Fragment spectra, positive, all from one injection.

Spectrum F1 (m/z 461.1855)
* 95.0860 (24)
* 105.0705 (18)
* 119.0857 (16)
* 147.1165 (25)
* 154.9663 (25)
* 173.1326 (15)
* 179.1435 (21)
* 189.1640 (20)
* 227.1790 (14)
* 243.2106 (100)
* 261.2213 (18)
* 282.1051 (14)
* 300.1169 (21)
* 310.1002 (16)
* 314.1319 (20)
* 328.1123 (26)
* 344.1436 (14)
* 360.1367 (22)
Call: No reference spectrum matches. No formula scored well. By mass alone: 173.1326 C13H17+, 119.0857 C9H11+, 105.0705 C8H9+, 95.0860 C7H11+. tR 252 s.

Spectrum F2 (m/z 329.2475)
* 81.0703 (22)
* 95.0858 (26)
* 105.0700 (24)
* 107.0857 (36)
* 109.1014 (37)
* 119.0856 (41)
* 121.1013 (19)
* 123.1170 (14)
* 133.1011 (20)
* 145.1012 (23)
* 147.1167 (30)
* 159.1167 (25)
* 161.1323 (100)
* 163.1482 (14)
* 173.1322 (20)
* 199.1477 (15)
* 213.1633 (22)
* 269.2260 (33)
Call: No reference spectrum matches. No formula scored well. By mass alone: 173.1322 C13H17+, 163.1482 C12H19+, 161.1323 C12H17+, 159.1167 C12H15+, 145.1012 C11H13+, 119.0856 C9H11+, 109.1014 C8H13+, 107.0857 C8H11+, 105.0700 C8H9+, 95.0858 C7H11+, 81.0703 C6H9+. tR 262 s.

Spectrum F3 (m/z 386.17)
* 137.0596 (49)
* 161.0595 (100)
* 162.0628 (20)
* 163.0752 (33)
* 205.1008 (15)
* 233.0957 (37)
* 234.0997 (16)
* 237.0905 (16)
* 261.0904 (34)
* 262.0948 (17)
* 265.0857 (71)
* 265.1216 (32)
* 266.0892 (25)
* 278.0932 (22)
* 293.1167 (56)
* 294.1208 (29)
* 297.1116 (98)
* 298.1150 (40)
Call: Likely metal adduct ion. Confidence 0.60. tR 266 s.

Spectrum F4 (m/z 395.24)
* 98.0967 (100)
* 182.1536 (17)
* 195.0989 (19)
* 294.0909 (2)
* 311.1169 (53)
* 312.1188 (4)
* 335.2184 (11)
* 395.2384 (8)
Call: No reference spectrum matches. No formula scored well. By mass alone: 98.0967 C6H12N+. tR 272 s.

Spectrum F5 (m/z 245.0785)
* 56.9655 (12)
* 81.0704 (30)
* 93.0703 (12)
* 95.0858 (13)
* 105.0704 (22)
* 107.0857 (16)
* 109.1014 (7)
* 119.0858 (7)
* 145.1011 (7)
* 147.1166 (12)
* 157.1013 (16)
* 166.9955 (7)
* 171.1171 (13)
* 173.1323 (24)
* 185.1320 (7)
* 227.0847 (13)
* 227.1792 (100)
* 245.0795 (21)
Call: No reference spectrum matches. No formula scored well. By mass alone: 145.1011 C11H13+, 119.0858 C9H11+, 109.1014 C8H13+, 107.0857 C8H11+, 105.0704 C8H9+, 95.0858 C7H11+, 93.0703 C7H9+, 81.0704 C6H9+. tR 252 s.

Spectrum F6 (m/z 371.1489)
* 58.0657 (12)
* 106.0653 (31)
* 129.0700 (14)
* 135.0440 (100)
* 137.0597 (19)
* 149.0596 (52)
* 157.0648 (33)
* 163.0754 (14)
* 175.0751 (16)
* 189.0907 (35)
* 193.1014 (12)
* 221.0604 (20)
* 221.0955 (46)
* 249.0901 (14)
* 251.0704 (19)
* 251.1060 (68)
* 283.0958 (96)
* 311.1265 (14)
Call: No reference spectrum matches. No formula scored well. By mass alone: 129.0700 C10H9+, 106.0653 C7H8N+, 58.0657 C3H8N+. tR 231 s.

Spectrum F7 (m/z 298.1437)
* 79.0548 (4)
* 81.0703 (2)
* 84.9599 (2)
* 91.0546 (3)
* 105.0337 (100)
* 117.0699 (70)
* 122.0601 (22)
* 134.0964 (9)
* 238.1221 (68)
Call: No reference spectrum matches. No formula scored well. By mass alone: 134.0964 C9H12N+, 122.0601 C7H8NO+, 117.0699 C9H9+. tR 240 s.

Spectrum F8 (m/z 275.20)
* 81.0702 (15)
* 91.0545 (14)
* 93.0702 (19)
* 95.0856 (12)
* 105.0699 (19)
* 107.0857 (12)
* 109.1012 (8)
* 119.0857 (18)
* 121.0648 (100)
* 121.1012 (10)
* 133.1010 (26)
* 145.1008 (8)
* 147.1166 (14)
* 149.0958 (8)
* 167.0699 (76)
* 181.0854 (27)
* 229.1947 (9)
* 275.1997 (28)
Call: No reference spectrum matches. No formula scored well. By mass alone: 145.1008 C11H13+, 121.0648 C8H9O+, 119.0857 C9H11+, 109.1012 C8H13+, 107.0857 C8H11+, 105.0699 C8H9+, 95.0856 C7H11+, 93.0702 C7H9+, 91.0545 C7H7+, 81.0702 C6H9+. tR 220 s.

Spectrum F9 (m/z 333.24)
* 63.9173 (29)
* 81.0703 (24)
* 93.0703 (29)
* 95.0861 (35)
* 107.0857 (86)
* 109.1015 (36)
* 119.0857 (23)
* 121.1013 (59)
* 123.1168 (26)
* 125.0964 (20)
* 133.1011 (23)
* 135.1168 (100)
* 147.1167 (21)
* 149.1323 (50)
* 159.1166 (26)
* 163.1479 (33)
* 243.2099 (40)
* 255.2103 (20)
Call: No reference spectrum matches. No formula scored well. By mass alone: 163.1479 C12H19+, 149.1323 C11H17+, 125.0964 C8H13O+, 119.0857 C9H11+, 109.1015 C8H13+, 107.0857 C8H11+, 95.0861 C7H11+, 93.0703 C7H9+, 81.0703 C6H9+. tR 264 s.

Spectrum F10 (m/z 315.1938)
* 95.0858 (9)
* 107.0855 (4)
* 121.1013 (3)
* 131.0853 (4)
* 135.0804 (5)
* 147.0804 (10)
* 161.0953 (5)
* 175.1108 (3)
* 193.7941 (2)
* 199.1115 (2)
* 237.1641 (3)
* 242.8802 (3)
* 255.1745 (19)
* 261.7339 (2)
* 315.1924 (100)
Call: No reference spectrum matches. No formula scored well. By mass alone: 135.0804 C9H11O+, 131.0853 C10H11+, 107.0855 C8H11+, 95.0858 C7H11+. tR 245 s.

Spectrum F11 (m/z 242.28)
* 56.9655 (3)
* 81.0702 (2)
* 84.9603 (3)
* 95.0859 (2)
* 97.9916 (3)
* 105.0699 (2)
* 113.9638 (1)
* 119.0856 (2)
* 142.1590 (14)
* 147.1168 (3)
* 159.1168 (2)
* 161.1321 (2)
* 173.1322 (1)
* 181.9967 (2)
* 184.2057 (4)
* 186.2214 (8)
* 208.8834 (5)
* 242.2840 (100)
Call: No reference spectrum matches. No formula scored well. tR 222 s.

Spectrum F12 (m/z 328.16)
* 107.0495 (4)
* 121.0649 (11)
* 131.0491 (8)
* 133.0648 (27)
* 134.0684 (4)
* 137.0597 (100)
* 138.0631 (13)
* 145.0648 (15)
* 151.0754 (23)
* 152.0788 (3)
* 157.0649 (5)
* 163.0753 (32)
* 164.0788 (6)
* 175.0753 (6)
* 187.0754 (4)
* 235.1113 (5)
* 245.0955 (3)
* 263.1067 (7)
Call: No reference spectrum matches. No formula scored well. By mass alone: 121.0649 C8H9O+. tR 235 s.

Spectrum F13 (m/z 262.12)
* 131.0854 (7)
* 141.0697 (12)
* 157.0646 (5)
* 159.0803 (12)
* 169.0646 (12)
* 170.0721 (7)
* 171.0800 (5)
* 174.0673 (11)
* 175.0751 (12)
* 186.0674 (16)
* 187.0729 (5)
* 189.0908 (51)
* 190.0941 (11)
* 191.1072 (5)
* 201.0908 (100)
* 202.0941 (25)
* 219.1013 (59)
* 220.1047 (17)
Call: Reads as calcium adduct ion (CaC9H22N2O4+). Confidence 0.58. tR 227 s.

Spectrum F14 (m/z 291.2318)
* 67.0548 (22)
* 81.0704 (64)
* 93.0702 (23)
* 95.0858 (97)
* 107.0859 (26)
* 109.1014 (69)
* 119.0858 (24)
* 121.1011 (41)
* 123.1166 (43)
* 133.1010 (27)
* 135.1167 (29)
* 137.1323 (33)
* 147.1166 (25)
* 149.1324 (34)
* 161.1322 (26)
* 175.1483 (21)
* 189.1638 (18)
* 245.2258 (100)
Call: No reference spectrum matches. No formula scored well. By mass alone: 161.1322 C12H17+, 149.1324 C11H17+, 137.1323 C10H17+, 119.0858 C9H11+, 109.1014 C8H13+, 107.0859 C8H11+, 95.0858 C7H11+, 93.0702 C7H9+, 81.0704 C6H9+, 67.0548 C5H7+. tR 246 s.

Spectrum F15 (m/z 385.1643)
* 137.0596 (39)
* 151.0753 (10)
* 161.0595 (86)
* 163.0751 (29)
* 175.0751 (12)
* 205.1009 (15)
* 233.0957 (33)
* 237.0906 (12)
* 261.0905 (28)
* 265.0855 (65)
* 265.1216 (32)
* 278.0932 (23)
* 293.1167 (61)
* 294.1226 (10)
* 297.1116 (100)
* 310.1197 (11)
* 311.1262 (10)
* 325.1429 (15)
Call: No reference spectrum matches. No formula scored well. tR 265 s.

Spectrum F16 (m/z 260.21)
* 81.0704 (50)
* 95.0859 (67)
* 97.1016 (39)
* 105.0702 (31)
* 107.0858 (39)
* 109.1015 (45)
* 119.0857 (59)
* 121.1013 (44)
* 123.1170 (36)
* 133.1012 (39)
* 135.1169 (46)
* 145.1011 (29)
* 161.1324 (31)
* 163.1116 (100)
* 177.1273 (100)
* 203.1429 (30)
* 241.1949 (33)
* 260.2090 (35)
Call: Ion formula probably C18H27O+. What was isolated is the M+1 isotope of that ion. Confidence 0.85. tR 260 s.

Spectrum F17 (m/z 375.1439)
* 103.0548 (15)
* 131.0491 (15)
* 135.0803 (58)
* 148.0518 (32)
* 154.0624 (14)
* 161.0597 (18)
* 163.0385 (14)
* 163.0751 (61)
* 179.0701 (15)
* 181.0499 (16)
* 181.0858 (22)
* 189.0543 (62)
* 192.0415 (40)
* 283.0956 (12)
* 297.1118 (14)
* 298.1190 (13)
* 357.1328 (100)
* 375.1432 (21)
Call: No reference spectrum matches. No formula scored well. By mass alone: 135.0803 C9H11O+, 103.0548 C8H7+. tR 238 s.

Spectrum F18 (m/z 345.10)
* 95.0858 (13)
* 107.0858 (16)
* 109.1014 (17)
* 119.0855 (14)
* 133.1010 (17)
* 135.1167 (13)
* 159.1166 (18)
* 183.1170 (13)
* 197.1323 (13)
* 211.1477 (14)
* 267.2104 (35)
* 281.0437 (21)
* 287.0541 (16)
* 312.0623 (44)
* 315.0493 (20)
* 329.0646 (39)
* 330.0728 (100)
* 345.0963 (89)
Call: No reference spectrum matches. No formula scored well. By mass alone: 159.1166 C12H15+, 119.0855 C9H11+, 109.1014 C8H13+, 107.0858 C8H11+, 95.0858 C7H11+. tR 272 s.

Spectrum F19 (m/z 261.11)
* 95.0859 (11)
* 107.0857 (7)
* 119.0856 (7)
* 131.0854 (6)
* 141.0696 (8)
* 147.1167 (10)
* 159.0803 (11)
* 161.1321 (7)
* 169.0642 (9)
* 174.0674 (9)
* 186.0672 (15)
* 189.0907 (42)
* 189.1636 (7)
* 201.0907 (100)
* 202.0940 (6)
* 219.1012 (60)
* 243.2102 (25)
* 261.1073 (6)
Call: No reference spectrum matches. No formula scored well. By mass alone: 161.1321 C12H17+, 141.0696 C11H9+, 131.0854 C10H11+, 119.0856 C9H11+, 107.0857 C8H11+, 95.0859 C7H11+. tR 226 s.

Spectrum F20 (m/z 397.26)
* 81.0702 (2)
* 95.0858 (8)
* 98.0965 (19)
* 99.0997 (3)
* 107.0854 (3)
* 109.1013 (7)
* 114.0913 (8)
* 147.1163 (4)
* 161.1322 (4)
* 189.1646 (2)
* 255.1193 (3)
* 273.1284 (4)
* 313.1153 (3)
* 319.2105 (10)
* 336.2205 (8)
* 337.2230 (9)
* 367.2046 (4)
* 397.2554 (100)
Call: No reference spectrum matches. No formula scored well. By mass alone: 161.1322 C12H17+, 114.0913 C6H12NO+, 109.1013 C8H13+, 107.0854 C8H11+, 98.0965 C6H12N+, 95.0858 C7H11+, 81.0702 C6H9+. tR 266 s.

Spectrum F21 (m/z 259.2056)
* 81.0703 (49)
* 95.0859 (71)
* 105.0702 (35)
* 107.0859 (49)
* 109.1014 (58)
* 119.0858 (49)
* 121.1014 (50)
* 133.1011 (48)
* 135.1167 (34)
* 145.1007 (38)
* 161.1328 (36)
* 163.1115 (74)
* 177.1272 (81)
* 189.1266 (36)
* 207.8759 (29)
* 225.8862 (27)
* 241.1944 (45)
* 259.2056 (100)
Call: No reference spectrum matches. No formula scored well. By mass alone: 161.1328 C12H17+, 119.0858 C9H11+, 109.1014 C8H13+, 107.0859 C8H11+, 105.0702 C8H9+, 95.0859 C7H11+, 81.0703 C6H9+. tR 263 s.

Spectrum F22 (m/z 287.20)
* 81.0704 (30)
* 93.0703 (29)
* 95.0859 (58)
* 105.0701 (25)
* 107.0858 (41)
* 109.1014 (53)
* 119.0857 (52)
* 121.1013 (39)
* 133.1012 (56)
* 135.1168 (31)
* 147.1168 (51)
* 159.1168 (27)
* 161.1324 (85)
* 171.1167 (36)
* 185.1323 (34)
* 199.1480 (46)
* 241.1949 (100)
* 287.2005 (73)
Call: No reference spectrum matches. No formula scored well. By mass alone: 171.1167 C13H15+, 161.1324 C12H17+, 159.1168 C12H15+, 119.0857 C9H11+, 109.1014 C8H13+, 107.0858 C8H11+, 105.0701 C8H9+, 95.0859 C7H11+, 93.0703 C7H9+, 81.0704 C6H9+. tR 249 s.

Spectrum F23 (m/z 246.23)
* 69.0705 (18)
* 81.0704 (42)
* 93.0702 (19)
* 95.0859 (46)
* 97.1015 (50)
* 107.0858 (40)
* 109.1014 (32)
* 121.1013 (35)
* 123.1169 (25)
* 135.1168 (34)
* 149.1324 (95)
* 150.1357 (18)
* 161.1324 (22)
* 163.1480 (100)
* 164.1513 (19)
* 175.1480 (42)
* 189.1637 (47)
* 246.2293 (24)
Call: Ion formula probably C18H29+. What was isolated is the M+1 isotope of that ion. Confidence 0.65. tR 232 s.

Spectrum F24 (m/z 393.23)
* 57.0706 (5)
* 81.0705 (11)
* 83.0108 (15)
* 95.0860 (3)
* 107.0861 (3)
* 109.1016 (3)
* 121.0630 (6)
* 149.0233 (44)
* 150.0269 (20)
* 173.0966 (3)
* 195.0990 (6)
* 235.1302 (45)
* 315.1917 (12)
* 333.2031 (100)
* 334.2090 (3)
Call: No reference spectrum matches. No formula scored well. By mass alone: 81.0705 C6H9+, 57.0706 C4H9+. tR 251 s.

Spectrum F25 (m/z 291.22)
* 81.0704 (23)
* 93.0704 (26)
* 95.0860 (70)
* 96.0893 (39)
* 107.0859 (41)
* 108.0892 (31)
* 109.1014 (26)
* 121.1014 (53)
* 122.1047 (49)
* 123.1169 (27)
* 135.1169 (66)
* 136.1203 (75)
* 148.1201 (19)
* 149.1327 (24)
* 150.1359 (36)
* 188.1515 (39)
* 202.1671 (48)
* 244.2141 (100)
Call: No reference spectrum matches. No formula scored well. By mass alone: 81.0704 C6H9+. tR 255 s.

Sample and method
Sample origin: Euphorbiaceae
Mass spectrometer: Q-Exactive Plus
Preparation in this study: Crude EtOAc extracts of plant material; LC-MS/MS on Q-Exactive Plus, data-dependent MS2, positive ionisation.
Material: plant crude extract
Method: Q-Exactive Plus, ddMS2, positive mode
Setting: New Caledonia
Extract: ethyl acetate
Data set: New Caledonian Euphorbiaceae part2
